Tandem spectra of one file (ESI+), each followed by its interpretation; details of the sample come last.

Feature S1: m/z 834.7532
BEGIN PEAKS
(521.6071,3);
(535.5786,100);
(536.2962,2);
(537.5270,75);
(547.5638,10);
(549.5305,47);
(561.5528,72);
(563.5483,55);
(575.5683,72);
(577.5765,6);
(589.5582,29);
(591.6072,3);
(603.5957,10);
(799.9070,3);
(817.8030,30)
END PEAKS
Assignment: Best ion formula, uncertain: C52H100NO6+. RT = 27.4 min

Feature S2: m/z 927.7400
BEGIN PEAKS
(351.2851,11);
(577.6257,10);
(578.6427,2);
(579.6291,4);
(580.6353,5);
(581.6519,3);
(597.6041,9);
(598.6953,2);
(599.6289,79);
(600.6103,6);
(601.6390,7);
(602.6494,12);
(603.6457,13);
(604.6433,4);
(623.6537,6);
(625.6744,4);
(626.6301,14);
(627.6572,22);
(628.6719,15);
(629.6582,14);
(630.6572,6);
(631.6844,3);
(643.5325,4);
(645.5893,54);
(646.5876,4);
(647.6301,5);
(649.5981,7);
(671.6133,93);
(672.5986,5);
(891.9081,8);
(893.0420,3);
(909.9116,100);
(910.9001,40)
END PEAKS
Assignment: The ion is C59H100NaO6+. This scan alone may not settle the call. RT = 27.4 min

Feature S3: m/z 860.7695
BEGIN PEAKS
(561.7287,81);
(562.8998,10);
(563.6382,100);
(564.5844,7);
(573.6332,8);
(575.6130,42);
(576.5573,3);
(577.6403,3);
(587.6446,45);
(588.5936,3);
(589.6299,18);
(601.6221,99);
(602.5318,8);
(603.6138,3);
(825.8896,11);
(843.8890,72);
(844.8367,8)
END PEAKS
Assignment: Best ion formula, uncertain: C54H102NO6+. RT = 27.5 min

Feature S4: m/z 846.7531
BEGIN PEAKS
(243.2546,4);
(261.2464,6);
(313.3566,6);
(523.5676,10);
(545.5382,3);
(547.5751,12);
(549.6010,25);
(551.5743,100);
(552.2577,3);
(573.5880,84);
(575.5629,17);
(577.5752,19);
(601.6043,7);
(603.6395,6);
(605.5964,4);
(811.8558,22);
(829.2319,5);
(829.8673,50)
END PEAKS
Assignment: The ion is C53H100NO6+. This scan alone may not settle the call. RT = 27.5 min

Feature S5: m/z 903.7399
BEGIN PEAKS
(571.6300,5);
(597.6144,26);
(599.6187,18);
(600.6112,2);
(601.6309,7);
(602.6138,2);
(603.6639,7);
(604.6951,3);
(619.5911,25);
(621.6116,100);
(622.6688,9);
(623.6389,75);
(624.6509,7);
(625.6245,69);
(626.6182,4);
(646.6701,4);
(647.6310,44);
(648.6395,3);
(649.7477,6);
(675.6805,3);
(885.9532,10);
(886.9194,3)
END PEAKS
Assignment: The ion is C57H100NaO6+. This scan alone may not settle the call. RT = 27.5 min

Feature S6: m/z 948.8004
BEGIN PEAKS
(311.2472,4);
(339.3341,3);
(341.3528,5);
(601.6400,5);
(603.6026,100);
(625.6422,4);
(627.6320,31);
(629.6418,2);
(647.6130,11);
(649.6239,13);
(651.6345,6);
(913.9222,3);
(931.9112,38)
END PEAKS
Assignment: Best ion formula, uncertain: C61H106NO6+. This scan alone may not settle the call. RT = 27.5 min

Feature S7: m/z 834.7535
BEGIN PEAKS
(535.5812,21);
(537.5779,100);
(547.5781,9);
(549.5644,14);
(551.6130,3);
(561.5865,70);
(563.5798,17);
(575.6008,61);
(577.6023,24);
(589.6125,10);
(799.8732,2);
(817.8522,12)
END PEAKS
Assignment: Best ion formula, uncertain: C52H100NO6+. This scan alone may not settle the call. RT = 27.6 min

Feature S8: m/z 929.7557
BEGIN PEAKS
(353.2793,2);
(577.6238,3);
(597.5753,12);
(598.7099,2);
(599.5967,29) "C38H79O4+";
(600.5919,4);
(603.6290,3);
(623.5955,11) "C40H79O4+";
(624.8962,3);
(625.6288,36);
(626.6014,5);
(647.5739,100);
(648.4992,14);
(649.5648,17);
(650.5568,2);
(651.6108,5) "C45H79O2+";
(673.6017,69);
(674.5637,10);
(911.8782,4)
END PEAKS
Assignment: C59H102NaO6+; most likely C59H102O6 as [M+Na]+. No structure assigned. This scan alone may not settle the call. RT = 27.6 min

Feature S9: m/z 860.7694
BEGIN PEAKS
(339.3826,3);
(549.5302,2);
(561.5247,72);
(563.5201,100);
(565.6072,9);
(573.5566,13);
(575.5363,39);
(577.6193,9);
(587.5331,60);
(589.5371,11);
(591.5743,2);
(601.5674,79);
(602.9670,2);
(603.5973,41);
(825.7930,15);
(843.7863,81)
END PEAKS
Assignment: Best ion formula, uncertain: C54H102NO6+. RT = 27.6 min

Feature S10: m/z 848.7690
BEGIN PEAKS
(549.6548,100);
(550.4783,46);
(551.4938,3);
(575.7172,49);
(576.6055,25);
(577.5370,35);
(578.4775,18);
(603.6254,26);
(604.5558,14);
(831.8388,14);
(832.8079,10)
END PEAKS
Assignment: The ion is C53H102NO6+. This scan alone may not settle the call. RT = 27.6 min

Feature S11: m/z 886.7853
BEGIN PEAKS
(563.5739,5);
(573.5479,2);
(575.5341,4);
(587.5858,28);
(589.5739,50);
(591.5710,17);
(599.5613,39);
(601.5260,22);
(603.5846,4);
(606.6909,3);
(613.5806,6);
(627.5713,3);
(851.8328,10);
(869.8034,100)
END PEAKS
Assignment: Best ion formula, uncertain: C56H104NO6+. RT = 27.7 min

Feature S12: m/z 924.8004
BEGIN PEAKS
(269.2516,2);
(287.2623,6);
(313.2836,2);
(339.3195,3);
(577.5851,13);
(601.6027,7);
(603.6090,100) "C41H79O2+";
(604.2743,2);
(623.5701,10);
(625.5778,32) "C39H77O5+";
(627.5907,9) "C39H79O5+";
(651.6201,12);
(889.8704,5);
(907.8630,77)
END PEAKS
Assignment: Best ion formula, uncertain: C59H106NO6+. RT = 27.7 min

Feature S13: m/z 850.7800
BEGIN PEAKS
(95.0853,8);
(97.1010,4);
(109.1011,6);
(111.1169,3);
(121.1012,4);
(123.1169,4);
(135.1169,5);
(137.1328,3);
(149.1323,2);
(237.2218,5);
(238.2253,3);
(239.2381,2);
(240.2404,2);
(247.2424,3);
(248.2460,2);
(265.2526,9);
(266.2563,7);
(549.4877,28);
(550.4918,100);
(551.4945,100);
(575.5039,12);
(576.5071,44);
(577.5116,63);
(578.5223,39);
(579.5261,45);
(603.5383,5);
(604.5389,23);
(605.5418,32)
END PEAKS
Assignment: Best ion formula, uncertain: C53H102NO6+. What was isolated is the M+2 isotope of that ion. RT = 27.7 min

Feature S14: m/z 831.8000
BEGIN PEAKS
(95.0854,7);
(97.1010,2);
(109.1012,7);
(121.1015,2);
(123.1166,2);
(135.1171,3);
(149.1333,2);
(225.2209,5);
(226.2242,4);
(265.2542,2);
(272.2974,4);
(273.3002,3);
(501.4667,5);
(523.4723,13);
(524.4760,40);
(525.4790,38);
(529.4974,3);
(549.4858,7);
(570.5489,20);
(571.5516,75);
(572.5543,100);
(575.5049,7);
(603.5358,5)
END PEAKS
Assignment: Low-mass fragments fit 109.1012 C8H13+, 95.0854 C7H11+. No formula scored well. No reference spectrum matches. RT = 27.7 min

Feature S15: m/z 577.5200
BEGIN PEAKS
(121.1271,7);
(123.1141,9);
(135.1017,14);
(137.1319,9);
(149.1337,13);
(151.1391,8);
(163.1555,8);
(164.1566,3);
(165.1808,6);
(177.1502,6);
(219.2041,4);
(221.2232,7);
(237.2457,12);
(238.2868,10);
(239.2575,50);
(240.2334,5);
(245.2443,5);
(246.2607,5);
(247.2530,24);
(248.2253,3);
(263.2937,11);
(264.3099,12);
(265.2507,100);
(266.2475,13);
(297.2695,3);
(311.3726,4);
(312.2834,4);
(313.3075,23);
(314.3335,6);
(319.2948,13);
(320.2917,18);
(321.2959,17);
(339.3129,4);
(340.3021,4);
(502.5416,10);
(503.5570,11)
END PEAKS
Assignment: The ion is C37H69O4+. This scan alone may not settle the call. RT = 27.7 min

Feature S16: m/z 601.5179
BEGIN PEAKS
(91.0541,6) "C7H7+";
(93.0697,17) "C7H9+";
(95.0854,69) "C7H11+";
(96.0888,3);
(97.0647,3) "C6H9O+";
(97.1010,20) "C7H13+";
(105.0699,5) "C8H9+";
(107.0855,17) "C8H11+";
(109.1012,46) "C8H13+";
(111.0805,4) "C7H11O+";
(111.1168,10) "C8H15+";
(119.0856,7) "C9H11+";
(121.1013,38) "C9H13+";
(123.1170,27) "C9H15+";
(133.1013,12) "C10H13+";
(135.1171,35) "C10H15+";
(137.1327,13) "C10H17+";
(139.1120,4) "C9H15O+";
(147.1172,10) "C11H15+";
(149.1327,21) "C11H17+";
(151.1483,8) "C11H19+";
(153.1276,5) "C10H17O+";
(161.1327,10) "C12H17+";
(163.1483,13) "C12H19+";
(165.1641,5) "C12H21+";
(175.1482,9) "C13H19+";
(177.1641,5) "C13H21+";
(189.1642,4) "C14H21+";
(245.2268,9) "C18H29+";
(247.2424,11) "C18H31+";
(263.2374,26) "C18H31O+";
(265.2528,19) "C18H33O+";
(339.2892,3) "C21H39O3+";
(527.4837,6) "C36H63O2+";
(545.4940,9) "C36H65O3+";
(601.5199,100) "C39H69O4+ precursor"
END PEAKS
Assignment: Best ion formula, uncertain: C39H69O4+. RT = 27.7 min

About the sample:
Acquired on: LTQ Velos ETD
Study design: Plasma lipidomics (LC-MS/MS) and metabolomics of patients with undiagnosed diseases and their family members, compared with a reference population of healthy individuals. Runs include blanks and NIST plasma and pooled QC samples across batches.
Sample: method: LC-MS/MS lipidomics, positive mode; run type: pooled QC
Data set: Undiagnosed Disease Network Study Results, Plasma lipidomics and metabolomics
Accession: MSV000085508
